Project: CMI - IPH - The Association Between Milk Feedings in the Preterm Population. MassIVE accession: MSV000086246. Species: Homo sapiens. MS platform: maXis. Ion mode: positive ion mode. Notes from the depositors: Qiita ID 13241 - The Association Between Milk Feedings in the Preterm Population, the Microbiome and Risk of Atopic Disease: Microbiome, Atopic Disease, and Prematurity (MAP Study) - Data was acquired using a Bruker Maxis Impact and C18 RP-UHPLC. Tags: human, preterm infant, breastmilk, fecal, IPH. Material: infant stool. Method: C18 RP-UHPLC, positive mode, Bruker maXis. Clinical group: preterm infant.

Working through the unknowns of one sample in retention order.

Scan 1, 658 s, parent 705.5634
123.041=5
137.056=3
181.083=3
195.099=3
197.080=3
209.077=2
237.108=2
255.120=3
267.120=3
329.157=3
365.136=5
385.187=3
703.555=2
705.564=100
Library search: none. Formula: undetermined.

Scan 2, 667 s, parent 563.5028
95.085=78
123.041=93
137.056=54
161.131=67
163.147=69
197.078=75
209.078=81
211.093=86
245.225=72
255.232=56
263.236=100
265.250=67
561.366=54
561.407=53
Ion formula probably C36H67O4+.

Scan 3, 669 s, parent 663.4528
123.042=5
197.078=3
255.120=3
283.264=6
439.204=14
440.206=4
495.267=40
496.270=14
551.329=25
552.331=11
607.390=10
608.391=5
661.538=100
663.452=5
The ion is C42H64O4P+. This scan alone may not settle the call.

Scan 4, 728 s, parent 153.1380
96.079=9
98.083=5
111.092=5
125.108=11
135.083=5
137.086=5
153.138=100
Ion formula probably C9H17N2+. This scan alone may not settle the call.
Peaks:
  m/z 111.092 C6H11N2+ (C3H6 lost)
  m/z 125.108 C7H13N2+ (C2H4 lost)
  m/z 153.138 precursor
